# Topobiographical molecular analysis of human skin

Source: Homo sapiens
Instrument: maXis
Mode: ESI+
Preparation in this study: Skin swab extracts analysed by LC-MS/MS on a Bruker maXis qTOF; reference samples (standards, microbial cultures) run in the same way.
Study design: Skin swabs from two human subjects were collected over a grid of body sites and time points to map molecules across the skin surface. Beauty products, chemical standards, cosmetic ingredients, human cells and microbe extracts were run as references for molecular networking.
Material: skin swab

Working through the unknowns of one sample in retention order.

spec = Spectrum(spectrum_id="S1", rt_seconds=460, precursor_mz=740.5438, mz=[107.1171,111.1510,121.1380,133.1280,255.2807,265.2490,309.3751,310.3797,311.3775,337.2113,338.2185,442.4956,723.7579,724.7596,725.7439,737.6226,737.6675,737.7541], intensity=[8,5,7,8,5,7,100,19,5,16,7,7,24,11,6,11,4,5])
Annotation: Best ion formula, uncertain: C38H78NO12+. A better scan would help confirm this. Much of the strong signal is not assigned to this ion.

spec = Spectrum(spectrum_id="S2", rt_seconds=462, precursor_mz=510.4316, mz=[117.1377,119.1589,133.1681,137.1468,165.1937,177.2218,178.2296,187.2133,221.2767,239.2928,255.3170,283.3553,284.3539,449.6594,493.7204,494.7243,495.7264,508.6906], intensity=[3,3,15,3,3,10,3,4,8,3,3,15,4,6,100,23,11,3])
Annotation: Best ion formula, uncertain: C27H60NO7+. A better scan would help confirm this. Much of the strong signal is not assigned to this ion.

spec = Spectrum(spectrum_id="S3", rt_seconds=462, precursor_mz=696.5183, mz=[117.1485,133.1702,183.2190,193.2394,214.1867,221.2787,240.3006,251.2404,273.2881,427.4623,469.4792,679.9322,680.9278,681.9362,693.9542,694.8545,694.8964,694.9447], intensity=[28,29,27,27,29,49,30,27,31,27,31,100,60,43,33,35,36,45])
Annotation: Best ion formula, uncertain: C36H74NO11+. A better scan would help confirm this.

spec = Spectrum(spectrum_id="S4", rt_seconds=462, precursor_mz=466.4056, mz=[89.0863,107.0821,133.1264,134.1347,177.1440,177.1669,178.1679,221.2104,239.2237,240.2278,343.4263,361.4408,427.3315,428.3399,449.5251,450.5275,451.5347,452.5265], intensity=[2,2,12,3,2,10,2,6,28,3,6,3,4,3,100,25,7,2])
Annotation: Best ion formula, uncertain: C25H56NO6+. A better scan would help confirm this. Much of the strong signal is not assigned to this ion.

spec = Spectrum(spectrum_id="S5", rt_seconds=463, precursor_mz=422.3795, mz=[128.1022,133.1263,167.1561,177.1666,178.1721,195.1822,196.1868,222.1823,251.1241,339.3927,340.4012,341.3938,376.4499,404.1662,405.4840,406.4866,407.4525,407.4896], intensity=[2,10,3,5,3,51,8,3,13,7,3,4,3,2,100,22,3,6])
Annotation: The ion is C23H52NO5+. A better scan would help confirm this. Much of the strong signal is not assigned to this ion.

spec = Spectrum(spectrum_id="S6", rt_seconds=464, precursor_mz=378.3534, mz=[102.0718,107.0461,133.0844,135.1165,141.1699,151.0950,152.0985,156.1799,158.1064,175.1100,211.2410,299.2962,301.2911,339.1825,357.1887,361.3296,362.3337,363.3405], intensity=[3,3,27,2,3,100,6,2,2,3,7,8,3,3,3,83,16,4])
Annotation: Ion C21H48NO4+, likely [M+NH4]+ of C21H44O4; structure open. A better scan would help confirm this. Estimated probability 0.76.
Possible structures for C21H44O4 [M+NH4]+ (probability): 17% 2-[2-(2-pentadecoxyethoxy)ethoxy]ethanol, CCCCCCCCCCCCCCCOCCOCCOCCO; 3% CC(C)CCCCCCCCCCCCOCCOCCOCCO (in silico); 80% something else

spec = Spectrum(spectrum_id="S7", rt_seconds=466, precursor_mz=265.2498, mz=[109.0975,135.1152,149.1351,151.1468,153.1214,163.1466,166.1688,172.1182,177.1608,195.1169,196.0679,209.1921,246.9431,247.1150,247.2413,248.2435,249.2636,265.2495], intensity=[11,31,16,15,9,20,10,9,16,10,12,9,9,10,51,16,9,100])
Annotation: The ion is C18H33O+. A better scan would help confirm this. Estimated probability 0.90.

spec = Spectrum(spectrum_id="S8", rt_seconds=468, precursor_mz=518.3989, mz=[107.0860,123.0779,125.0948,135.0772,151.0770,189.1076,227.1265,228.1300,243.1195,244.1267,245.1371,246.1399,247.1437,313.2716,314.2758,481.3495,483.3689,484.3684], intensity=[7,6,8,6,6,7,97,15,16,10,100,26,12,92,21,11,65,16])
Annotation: Best ion formula, uncertain: C28H56NO7+.

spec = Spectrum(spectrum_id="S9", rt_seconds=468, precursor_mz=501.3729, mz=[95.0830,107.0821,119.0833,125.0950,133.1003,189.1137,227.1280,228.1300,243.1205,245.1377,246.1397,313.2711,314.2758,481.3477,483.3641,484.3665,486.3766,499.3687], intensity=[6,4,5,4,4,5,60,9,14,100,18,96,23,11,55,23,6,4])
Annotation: Assigned ions: 313.2711 C19H37O3+, 245.1377 C12H21O5+, 227.1280 C12H19O4+. Best ion formula, uncertain: C28H53O7+.

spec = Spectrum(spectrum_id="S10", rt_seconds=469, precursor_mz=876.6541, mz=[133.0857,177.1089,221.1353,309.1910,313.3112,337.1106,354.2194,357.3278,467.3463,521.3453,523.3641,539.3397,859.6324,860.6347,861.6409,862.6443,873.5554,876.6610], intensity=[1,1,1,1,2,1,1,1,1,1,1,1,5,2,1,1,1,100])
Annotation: The ion is C44H94NO15+. A better scan would help confirm this. Estimated probability 0.91.

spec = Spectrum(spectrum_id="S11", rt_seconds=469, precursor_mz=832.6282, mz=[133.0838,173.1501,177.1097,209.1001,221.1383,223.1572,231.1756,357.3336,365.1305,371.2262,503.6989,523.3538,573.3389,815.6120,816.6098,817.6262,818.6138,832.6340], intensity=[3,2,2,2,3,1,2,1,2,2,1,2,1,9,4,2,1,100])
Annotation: Tentatively CCCCCCCCCCCCCCCCOCCOCCOCCOCCOCCOCCOCCOCCOCCOCCOCCOCCOCCO or a related isomer (C42H86O14, [M+NH4]+). Likely class: Organooxygen compounds. A better scan would help confirm this. Estimated probability 0.69.
Possible structures for C42H86O14 [M+NH4]+ (probability): 69% CCCCCCCCCCCCCCCCOCCOCCOCCOCCOCCOCCOCCOCCOCCOCCOCCOCCOCCO; 31% something else

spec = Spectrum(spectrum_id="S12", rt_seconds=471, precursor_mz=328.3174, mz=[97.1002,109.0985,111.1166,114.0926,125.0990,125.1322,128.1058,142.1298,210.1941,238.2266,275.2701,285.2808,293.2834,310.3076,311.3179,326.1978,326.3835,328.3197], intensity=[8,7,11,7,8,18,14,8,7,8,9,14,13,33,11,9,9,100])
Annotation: Main product ions: 310.3076 C20H40NO+, 293.2834 C20H37O+, 275.2701 C20H35+, 128.1058 C7H14NO+, 125.1322 C9H17+, 111.1166 C8H15+. Best ion formula, uncertain: C20H42NO2+. Estimated probability 0.69.

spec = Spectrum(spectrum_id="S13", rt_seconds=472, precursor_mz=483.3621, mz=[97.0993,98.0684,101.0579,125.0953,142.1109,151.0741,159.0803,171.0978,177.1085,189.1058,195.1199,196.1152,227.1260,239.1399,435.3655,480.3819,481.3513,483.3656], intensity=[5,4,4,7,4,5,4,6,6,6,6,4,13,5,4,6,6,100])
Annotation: The ion is C28H51O6+. Possibly formed in the source.

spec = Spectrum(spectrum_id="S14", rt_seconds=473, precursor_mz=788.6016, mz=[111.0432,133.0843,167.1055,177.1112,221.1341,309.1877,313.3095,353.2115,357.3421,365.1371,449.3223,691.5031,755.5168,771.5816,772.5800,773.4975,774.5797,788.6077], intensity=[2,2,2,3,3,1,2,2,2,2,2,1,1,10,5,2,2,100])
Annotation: Best ion formula, uncertain: C40H86NO13+. A better scan would help confirm this.

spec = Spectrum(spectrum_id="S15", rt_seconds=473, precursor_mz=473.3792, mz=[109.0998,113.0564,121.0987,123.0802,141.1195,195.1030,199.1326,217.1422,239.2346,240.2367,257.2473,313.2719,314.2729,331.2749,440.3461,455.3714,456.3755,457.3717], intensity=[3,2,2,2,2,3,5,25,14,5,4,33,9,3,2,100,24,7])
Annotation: Best ion formula, uncertain: C27H53O6+.

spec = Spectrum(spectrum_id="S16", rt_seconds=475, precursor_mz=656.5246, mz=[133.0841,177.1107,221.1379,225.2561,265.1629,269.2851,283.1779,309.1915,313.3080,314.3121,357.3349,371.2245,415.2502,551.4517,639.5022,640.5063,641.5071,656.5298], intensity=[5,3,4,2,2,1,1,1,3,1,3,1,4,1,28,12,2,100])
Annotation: Fragment formulas: 639.5022 C34H71O10+, 415.2502 C18H39O10+, 313.3080 C20H41O2+. Ion C34H74NO10+, likely [M+NH4]+ of C34H70O10; structure open. Likely class: Organooxygen compounds. Estimated probability 0.81.
Possible structures for C34H70O10 [M+NH4]+ (probability): 51% CCCCCCCCCCCCCCCCOCCOCCOCCOCCOCCOCCOCCOCCOCCO; 49% something else

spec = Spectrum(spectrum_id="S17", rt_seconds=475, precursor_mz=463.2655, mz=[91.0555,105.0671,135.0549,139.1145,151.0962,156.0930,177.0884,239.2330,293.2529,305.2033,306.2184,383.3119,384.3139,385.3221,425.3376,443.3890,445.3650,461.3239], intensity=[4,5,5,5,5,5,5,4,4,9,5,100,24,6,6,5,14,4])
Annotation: Best ion formula, uncertain: C21H44NaO7S+. A better scan would help confirm this. Estimated probability 0.72.
Possible structures for C21H44O7S [M+Na]+ (probability): 34% 2-[2-(2-pentadecoxyethoxy)ethoxy]ethyl hydrogen sulfate, CCCCCCCCCCCCCCCOCCOCCOCCOS(=O)(=O)O; 66% something else

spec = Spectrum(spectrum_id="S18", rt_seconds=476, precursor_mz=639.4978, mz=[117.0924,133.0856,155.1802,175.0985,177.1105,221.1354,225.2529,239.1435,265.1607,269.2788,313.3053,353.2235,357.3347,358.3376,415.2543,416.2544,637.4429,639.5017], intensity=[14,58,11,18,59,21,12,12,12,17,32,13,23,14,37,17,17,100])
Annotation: Ion C34H71O10+, likely [M+H]+ of C34H70O10; structure open. Likely class: Organooxygen compounds. A better scan would help confirm this. Estimated probability 0.80.
Possible structures for C34H70O10 [M+H]+ (probability): 32% CCCCCCCCCCCCCCCCOCCOCCOCCOCCOCCOCCOCCOCCOCCO; 68% something else

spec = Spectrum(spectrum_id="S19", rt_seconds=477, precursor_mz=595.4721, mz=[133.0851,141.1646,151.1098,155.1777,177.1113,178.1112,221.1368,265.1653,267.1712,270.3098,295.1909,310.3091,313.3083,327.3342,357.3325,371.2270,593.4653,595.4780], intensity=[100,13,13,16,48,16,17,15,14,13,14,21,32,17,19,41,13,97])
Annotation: Fragment formulas: 371.2270 C16H35O9+, 357.3325 C22H45O3+, 313.3083 C20H41O2+, 155.1777 C11H23+. Best ion formula, uncertain: C32H67O9+. Estimated probability 0.58.
Possible structures for C32H66O9 [M+H]+ (probability): 40% CCCCCCCCCCCCCCCCOCCOCCOCCOCCOCCOCCOCCOCCO; 60% something else

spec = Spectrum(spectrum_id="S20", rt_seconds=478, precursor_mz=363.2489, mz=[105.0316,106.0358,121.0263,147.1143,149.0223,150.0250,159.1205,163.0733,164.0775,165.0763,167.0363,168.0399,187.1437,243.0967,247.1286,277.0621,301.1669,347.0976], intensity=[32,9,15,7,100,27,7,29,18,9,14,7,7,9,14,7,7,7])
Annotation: Best ion formula, uncertain: C22H35O4+. A better scan would help confirm this. Estimated probability 0.75.
Possible structures for C22H34O4 [M+H]+ (probability): 21% Diheptyl phthalate, CCCCCCCOC(=O)c1ccccc1C(=O)OCCCCCCC; 5% bis(5-methylhexan-3-yl) benzene-1,2-dicarboxylate, CCC(CC(C)C)OC(=O)c1ccccc1C(=O)OC(CC)CC(C)C; 3% diheptan-2-yl benzene-1,2-dicarboxylate, CCCCCC(C)OC(=O)c1ccccc1C(=O)OC(C)CCCCC; 3% diheptan-4-yl benzene-1,2-dicarboxylate, CCCC(CCC)OC(=O)c1ccccc1C(=O)OC(CCC)CCC; 3% bis(5-methylhexan-2-yl) benzene-1,2-dicarboxylate, CC(C)CCC(C)OC(=O)c1ccccc1C(=O)OC(C)CCC(C)C; 65% something else

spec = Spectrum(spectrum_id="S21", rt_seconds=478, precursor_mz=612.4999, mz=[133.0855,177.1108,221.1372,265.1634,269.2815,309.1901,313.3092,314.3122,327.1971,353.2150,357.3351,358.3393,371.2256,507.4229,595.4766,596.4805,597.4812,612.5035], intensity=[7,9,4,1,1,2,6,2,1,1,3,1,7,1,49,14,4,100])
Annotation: Tentatively CCCCCCCCCCCCCCCCOCCOCCOCCOCCOCCOCCOCCOCCO or a related isomer (C32H66O9, [M+NH4]+). Estimated probability 0.52.
Possible structures for C32H66O9 [M+NH4]+ (probability): 52% CCCCCCCCCCCCCCCCOCCOCCOCCOCCOCCOCCOCCOCCO; 48% something else

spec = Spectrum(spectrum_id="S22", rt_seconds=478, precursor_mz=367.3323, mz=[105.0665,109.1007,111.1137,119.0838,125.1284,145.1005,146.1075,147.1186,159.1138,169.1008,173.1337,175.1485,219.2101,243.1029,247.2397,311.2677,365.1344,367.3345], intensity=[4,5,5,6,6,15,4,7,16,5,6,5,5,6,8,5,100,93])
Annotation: Best ion formula, uncertain: C27H43+. A better scan would help confirm this.

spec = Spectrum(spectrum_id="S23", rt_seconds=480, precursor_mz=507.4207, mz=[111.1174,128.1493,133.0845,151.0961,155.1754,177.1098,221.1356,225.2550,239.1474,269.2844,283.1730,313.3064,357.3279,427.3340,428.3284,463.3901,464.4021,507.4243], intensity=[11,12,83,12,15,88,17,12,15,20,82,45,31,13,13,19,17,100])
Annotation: Best ion formula, uncertain: C28H59O7+. Another ion of the same compound would help confirm this. Estimated probability 0.79.

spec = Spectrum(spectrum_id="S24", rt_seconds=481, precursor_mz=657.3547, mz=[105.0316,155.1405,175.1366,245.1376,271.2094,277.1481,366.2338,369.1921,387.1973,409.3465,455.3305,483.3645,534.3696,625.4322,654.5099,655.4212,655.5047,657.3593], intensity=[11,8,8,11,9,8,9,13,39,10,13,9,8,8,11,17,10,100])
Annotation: Ion C35H54NaO10+, likely [M+Na]+ of C35H54O10; structure open. Likely class: Benzene and substituted derivatives. Another ion of the same compound would help confirm this. Estimated probability 0.84.

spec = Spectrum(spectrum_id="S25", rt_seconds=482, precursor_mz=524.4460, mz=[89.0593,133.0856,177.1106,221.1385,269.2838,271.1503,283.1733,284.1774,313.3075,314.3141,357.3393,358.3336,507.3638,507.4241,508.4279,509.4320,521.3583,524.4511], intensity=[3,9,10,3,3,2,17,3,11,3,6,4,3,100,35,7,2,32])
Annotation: Fragments: 507.4241 C28H59O7+, 283.1733 C12H27O7+. Tentatively CCCCCCCCCCCCCCCCOCCOCCOCCOCCOCCOCCO or a related isomer (C28H58O7, [M+NH4]+). Likely class: Organooxygen compounds. Estimated probability 0.51.
Possible structures for C28H58O7 [M+NH4]+ (probability): 51% CCCCCCCCCCCCCCCCOCCOCCOCCOCCOCCOCCO; 49% something else
